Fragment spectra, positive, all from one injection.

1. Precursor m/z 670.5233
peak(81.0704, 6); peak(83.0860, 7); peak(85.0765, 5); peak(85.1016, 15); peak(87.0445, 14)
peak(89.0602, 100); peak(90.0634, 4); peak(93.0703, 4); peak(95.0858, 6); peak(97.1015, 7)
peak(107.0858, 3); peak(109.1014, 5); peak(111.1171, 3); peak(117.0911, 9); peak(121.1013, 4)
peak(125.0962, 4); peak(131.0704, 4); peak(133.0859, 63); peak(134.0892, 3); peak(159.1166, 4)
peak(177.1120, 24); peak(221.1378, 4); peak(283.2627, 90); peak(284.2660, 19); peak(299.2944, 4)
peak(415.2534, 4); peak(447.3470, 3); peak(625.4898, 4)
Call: By mass alone: 133.0859 C6H13O3+, 117.0911 C6H13O2+, 97.1015 C7H13+, 95.0858 C7H11+, 89.0602 C4H9O2+, 87.0445 C4H7O2+, 85.1016 C6H13+, 83.0860 C6H11+, 81.0704 C6H9+. Often a marker: 133.0859 (polyethylene glycol unit), 89.0602 (polyethylene glycol unit); isomers are possible. Formula candidates: C38H72NO8+ (score 0.39, explains 86%). RT 350 s.

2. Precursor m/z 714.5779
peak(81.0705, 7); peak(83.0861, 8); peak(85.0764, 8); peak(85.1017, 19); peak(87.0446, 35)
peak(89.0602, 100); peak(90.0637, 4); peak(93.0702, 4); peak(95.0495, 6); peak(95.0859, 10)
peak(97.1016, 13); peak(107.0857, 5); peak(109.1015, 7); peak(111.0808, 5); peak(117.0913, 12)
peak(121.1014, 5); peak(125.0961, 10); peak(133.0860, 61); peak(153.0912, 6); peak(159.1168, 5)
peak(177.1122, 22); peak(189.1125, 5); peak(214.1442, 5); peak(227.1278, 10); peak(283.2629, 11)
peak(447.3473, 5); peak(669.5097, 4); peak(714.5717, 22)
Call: By mass alone: 159.1168 C12H15+, 153.0912 C9H13O2+, 133.0860 C6H13O3+, 121.1014 C9H13+, 117.0913 C6H13O2+, 109.1015 C8H13+, 107.0857 C8H11+, 97.1016 C7H13+, 95.0859 C7H11+, 95.0495 C6H7O+, 89.0602 C4H9O2+, 87.0446 C4H7O2+, 85.1017 C6H13+, 85.0764 C4H9N2+. Often a marker: 133.0860 (polyethylene glycol unit), 89.0602 (polyethylene glycol unit); isomers are possible. RT 352 s.

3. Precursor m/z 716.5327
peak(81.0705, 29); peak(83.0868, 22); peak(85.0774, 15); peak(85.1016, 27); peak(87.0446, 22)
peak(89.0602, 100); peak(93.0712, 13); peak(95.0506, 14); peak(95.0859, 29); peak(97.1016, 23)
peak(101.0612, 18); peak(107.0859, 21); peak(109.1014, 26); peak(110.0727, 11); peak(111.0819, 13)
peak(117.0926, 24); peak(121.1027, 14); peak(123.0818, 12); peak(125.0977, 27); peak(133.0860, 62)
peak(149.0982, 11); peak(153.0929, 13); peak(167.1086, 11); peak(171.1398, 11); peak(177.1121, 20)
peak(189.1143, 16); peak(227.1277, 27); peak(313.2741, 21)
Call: By mass alone: 133.0860 C6H13O3+, 109.1014 C8H13+, 107.0859 C8H11+, 97.1016 C7H13+, 95.0859 C7H11+, 89.0602 C4H9O2+, 87.0446 C4H7O2+, 85.1016 C6H13+. Often a marker: 133.0860 (polyethylene glycol unit), 89.0602 (polyethylene glycol unit); isomers are possible. Formula candidates: C39H74NO10+ (score 0.09, explains 65%). RT 360 s.

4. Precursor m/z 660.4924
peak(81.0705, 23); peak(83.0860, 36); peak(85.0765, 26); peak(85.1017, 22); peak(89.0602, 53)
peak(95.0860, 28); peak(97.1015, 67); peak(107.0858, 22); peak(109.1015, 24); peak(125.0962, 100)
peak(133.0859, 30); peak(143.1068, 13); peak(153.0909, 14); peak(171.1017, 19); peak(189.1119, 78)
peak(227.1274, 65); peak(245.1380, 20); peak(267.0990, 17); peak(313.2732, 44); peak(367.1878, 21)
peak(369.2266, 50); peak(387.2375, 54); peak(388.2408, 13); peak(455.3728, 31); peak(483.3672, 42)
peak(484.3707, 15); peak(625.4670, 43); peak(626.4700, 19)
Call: By mass alone: 171.1017 C9H15O3+, 143.1068 C8H15O2+, 133.0859 C6H13O3+, 109.1015 C8H13+, 107.0858 C8H11+, 97.1015 C7H13+, 95.0860 C7H11+, 89.0602 C4H9O2+, 85.1017 C6H13+, 85.0765 C4H9N2+, 83.0860 C6H11+. Often a marker: 133.0859 (polyethylene glycol unit), 89.0602 (polyethylene glycol unit); isomers are possible. RT 360 s.

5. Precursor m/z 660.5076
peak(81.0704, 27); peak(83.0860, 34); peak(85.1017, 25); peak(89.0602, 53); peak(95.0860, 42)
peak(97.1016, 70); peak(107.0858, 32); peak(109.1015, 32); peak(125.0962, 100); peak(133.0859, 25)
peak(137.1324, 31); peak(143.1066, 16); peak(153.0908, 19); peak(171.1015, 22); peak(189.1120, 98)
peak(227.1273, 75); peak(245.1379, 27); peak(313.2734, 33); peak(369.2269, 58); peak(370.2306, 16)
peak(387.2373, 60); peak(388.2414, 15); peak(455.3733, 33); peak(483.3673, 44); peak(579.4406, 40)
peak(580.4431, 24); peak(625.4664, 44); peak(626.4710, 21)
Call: By mass alone: 171.1015 C9H15O3+, 143.1066 C8H15O2+, 137.1324 C10H17+, 133.0859 C6H13O3+, 109.1015 C8H13+, 107.0858 C8H11+, 97.1016 C7H13+, 95.0860 C7H11+, 89.0602 C4H9O2+, 85.1017 C6H13+, 83.0860 C6H11+, 81.0704 C6H9+. Often a marker: 133.0859 (polyethylene glycol unit), 89.0602 (polyethylene glycol unit); isomers are possible. RT 362 s.

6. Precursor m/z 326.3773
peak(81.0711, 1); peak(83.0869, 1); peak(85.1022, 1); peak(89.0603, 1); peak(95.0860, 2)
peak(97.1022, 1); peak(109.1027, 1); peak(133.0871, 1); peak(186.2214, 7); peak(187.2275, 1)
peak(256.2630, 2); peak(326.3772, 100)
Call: [M]+ of C22H48N; a weak lead is Didecyl-dimethylammonium, CCCCCCCCCC[N+](C)(C)CCCCCCCCCC or something close to it. RT 363 s.

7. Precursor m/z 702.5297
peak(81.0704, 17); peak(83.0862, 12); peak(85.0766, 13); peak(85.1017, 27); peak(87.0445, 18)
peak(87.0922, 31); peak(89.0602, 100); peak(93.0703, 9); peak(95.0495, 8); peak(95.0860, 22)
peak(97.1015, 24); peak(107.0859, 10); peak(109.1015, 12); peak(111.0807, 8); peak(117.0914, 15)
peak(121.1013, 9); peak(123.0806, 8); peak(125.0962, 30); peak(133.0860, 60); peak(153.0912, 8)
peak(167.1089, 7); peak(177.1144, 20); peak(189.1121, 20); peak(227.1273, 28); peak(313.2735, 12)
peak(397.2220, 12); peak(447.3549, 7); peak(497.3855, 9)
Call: By mass alone: 153.0912 C9H13O2+, 133.0860 C6H13O3+, 121.1013 C9H13+, 117.0914 C6H13O2+, 111.0807 C7H11O+, 109.1015 C8H13+, 107.0859 C8H11+, 97.1015 C7H13+, 95.0860 C7H11+, 95.0495 C6H7O+, 93.0703 C7H9+, 89.0602 C4H9O2+, 87.0922 C4H11N2+, 87.0445 C4H7O2+, 85.1017 C6H13+, 85.0766 C4H9N2+, 81.0704 C6H9+. Often a marker: 133.0860 (polyethylene glycol unit), 89.0602 (polyethylene glycol unit); isomers are possible. RT 364 s.

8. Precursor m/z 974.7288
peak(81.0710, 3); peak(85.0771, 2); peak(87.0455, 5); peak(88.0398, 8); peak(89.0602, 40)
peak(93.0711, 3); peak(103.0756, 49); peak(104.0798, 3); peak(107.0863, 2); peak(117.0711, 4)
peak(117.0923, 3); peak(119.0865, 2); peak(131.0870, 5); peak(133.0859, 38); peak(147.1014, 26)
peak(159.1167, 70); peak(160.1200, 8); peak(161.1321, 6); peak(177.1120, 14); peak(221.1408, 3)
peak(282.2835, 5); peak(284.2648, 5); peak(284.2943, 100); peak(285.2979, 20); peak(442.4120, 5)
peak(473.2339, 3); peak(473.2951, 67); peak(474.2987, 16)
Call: By mass alone: 161.1321 C12H17+, 159.1167 C12H15+, 147.1014 C7H15O3+, 133.0859 C6H13O3+, 103.0756 C5H11O2+, 89.0602 C4H9O2+, 88.0398 C3H6NO2+. Often a marker: 133.0859 (polyethylene glycol unit), 89.0602 (polyethylene glycol unit); isomers are possible. RT 364 s.

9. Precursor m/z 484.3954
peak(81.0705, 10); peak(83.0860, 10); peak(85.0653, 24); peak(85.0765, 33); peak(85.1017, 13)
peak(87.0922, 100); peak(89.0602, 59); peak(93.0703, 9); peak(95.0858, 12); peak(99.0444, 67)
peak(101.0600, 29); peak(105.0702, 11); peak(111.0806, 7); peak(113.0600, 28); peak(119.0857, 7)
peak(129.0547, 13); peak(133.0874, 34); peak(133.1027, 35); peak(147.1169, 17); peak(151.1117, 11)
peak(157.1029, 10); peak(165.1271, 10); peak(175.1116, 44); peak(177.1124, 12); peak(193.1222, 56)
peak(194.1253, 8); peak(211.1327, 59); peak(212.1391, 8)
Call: By mass alone: 165.1271 C11H17O+, 151.1117 C10H15O+, 147.1169 C11H15+, 129.0547 C6H9O3+, 119.0857 C9H11+, 113.0600 C6H9O2+, 111.0806 C7H11O+, 105.0702 C8H9+, 101.0600 C5H9O2+, 99.0444 C5H7O2+, 95.0858 C7H11+, 93.0703 C7H9+, 89.0602 C4H9O2+, 87.0922 C4H11N2+, 85.1017 C6H13+, 85.0765 C4H9N2+, 85.0653 C5H9O+, 83.0860 C6H11+. Often a marker: 89.0602 (polyethylene glycol unit); isomers are possible. RT 364 s.

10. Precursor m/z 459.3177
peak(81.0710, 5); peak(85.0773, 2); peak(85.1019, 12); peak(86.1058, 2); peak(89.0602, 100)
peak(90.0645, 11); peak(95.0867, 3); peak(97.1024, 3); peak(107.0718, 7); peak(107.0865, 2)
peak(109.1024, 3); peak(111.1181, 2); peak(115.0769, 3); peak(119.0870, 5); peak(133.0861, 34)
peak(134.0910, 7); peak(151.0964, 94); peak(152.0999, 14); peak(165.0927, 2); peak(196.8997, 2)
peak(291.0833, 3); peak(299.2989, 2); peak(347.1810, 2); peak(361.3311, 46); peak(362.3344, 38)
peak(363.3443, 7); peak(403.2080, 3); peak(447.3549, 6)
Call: Best ion formula, uncertain: C21H48NO7S+. The selected precursor is its M+1 isotope peak. (p = 0.73). RT 371 s.

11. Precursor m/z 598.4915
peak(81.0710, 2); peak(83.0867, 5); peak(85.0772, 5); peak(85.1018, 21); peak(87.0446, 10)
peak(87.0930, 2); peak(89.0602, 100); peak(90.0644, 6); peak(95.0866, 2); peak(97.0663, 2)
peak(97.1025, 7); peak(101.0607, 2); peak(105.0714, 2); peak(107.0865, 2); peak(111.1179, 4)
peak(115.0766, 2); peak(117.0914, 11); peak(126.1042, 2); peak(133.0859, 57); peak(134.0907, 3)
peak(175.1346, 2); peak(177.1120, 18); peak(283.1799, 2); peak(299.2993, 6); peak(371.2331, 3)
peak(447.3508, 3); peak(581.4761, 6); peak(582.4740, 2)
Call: [M+NH4]+ of C31H64O9; a weak lead is CCCCCCCCCCCCCCCOCCOCCOCCOCCOCCOCCOCCOCCO or something close to it. (p = 0.66). RT 379 s.
Peak formulas, by exact mass: 85.1018 C6H13+; 87.0446 C4H7O2+; 117.0914 C6H13O2+
Ranked candidates for C31H64O9 [M+NH4]+: CCCCCCCCCCCCCCCOCCOCCOCCOCCOCCOCCOCCOCCO (0.66); something else (0.34)

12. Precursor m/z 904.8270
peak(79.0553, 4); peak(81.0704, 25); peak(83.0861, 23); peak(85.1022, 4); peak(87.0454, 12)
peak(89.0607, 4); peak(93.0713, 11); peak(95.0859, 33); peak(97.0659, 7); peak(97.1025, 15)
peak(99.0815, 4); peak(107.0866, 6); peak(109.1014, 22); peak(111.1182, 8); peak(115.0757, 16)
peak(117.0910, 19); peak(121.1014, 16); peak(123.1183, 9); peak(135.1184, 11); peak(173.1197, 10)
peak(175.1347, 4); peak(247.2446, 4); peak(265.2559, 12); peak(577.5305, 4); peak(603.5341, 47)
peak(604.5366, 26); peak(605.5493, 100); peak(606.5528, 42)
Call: By mass alone: 121.1014 C9H13+, 117.0910 C6H13O2+, 115.0757 C6H11O2+, 109.1014 C8H13+, 95.0859 C7H11+, 81.0704 C6H9+. RT 399 s.

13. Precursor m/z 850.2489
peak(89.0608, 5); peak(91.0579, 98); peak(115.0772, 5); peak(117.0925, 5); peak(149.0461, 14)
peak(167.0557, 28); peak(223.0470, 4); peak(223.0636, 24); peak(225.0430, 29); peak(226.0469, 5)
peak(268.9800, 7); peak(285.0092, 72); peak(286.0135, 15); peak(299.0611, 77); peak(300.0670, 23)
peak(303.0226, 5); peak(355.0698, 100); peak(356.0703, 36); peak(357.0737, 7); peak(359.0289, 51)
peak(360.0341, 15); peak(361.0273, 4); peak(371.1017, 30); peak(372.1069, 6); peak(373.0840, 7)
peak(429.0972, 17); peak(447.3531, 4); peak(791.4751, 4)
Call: Reads as siloxane background ion. (p = 0.95). RT 410 s.

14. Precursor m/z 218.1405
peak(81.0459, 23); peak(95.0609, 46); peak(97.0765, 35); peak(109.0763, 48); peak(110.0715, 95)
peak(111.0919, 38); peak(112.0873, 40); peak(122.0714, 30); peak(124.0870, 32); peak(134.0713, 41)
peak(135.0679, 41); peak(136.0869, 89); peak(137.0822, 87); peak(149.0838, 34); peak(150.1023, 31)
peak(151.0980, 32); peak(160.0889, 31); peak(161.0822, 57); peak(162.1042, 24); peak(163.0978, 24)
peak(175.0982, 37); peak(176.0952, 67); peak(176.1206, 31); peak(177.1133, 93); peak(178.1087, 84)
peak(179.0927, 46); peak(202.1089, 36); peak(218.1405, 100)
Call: Best ion formula, uncertain: C11H16N5+. Another ion of the same compound would help confirm this. (p = 0.80). RT 428 s.
Peak formulas, by exact mass: 95.0609 C5H7N2+; 97.0765 C5H9N2+; 109.0763 C6H9N2+; 110.0715 C5H8N3+; 111.0919 C6H11N2+; 112.0873 C5H10N3+; 122.0714 C6H8N3+ (C5H8N2 lost); 124.0870 C6H10N3+ (C5H6N2 lost); 134.0713 C7H8N3+ (C4H8N2 lost); 136.0869 C7H10N3+ (C4H6N2 lost); 137.0822 C6H9N4+ (C5H7N lost); 150.1023 C8H12N3+ (C3H4N2 lost); 151.0980 C7H11N4+ (C4H5N lost); 161.0822 C8H9N4+ (C3H7N lost); 163.0978 C8H11N4+ (C3H5N lost); 175.0982 C9H11N4+ (C2H5N lost); 178.1087 C8H12N5+ (C3H4 lost); 202.1089 C10H12N5+ (CH4 lost); 218.1405 precursor

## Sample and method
Source: Homo sapiens
MS platform: Q Exactive
Preparation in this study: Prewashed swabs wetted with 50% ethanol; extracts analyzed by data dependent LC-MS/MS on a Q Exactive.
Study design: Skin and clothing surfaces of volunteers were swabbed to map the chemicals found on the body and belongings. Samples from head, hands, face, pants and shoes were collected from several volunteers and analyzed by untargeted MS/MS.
Extract: 50% ethanol swab
Material: skin and surface swab
Title: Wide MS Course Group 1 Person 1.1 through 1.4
